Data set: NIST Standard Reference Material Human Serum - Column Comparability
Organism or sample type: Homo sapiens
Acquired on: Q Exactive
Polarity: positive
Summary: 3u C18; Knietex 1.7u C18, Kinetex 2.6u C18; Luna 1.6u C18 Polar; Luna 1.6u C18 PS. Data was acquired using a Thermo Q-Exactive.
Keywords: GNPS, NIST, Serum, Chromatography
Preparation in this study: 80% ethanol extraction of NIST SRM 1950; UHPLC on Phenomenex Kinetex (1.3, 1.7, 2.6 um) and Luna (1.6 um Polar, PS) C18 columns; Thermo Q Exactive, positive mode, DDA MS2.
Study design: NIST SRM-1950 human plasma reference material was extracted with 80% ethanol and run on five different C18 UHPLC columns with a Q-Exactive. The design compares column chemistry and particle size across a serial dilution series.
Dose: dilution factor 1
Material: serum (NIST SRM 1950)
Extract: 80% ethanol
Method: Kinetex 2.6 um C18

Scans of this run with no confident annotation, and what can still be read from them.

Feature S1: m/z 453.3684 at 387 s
51.9976[5]
73.9633[5]
91.9258[12]
91.9307[6]
104.1068[14] C5H14NO+
121.1013[8] C9H13+
140.0686[6]
210.1852[100] C13H24NO+
227.2112[11] C13H27N2O+
368.1681[7]
435.3579[8] C26H47N2O3+ (loss of H2O)
Best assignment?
Ion formula probably C26H49N2O4+.

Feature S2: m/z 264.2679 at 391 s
82.0652[23] C5H8N+ (loss of C13H26)
91.9276[12]
195.0131[5]
264.2682[100] C18H34N+ precursor
Which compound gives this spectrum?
C18H34N+; most likely C18H33N as [M+H]+. No structure assigned.

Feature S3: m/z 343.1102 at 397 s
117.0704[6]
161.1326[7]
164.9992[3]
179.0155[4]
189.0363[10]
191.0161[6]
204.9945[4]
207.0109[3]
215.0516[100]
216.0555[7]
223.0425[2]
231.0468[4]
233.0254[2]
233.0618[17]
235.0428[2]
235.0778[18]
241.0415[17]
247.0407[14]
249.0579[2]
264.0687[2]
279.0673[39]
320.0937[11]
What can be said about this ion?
Small ions: 161.1326 C12H17+, 117.0704 C9H9+.

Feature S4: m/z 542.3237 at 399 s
60.0812[3]
86.0964[15] C5H12N+
104.1069[18] C5H14NO+
105.1103[5]
124.9999[6] C2H6O4P+
146.9817[4]
184.0733[100] C5H15NO4P+
482.2360[5]
Identity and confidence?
Likely the lipid LPC 20:5 (C28H48NO7P, [M+H]+).

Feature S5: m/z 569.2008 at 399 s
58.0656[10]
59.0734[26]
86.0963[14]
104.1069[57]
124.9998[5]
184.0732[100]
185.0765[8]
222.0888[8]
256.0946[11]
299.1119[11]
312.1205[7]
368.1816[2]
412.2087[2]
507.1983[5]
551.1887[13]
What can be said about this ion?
Ranked ion formulas (unconfirmed): C29H30N4NaO7+ (94% of fragment height). Small ions: 104.1069 C5H14NO+, 86.0963 C5H12N+, 58.0656 C3H8N+.

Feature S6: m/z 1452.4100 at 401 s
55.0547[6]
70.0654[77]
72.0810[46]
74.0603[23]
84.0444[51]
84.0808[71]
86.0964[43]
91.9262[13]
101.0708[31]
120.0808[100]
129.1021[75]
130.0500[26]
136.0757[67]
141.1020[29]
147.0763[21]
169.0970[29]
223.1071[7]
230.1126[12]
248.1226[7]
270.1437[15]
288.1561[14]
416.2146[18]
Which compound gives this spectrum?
Small ions: 169.0970 C8H13N2O2+, 147.0763 C5H11N2O3+, 141.1020 C7H13N2O+, 136.0757 C8H10NO+, 130.0500 C5H8NO3+, 129.1021 C6H13N2O+, 120.0808 C8H10N+, 101.0708 C4H9N2O+, 86.0964 C5H12N+, 84.0808 C5H10N+, 84.0444 C4H6NO+, 74.0603 C3H8NO+, 72.0810 C4H10N+, 70.0654 C4H8N+, 55.0547 C4H7+.

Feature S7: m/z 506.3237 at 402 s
64.8945[3]
69.0700[4] C5H9+
86.0964[22] C5H12N+
91.0418[4]
104.1068[100] C5H14NO+
107.0488[3]
109.8540[3]
109.8624[4]
124.9998[5] C2H6O4P+
146.9820[7]
184.0734[93] C5H15NO4P+
265.2230[3]
Which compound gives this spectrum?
C25H49NO7P+; most likely C25H48NO7P as [M+H]+. No structure assigned. Class: Glycerophospholipids.

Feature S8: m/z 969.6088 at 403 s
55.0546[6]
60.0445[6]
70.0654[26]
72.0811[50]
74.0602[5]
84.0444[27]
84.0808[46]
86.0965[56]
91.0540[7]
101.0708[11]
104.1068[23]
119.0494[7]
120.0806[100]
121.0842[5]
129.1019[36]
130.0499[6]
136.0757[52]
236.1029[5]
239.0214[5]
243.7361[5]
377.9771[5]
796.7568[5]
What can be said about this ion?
Small ions: 136.0757 C8H10NO+, 130.0499 C5H8NO3+, 120.0806 C8H10N+, 104.1068 C5H14NO+, 101.0708 C4H9N2O+, 91.0540 C7H7+, 86.0965 C5H12N+, 84.0808 C5H10N+, 84.0444 C4H6NO+, 74.0602 C3H8NO+, 72.0811 C4H10N+, 70.0654 C4H8N+, 60.0445 C2H6NO+, 55.0546 C4H7+.
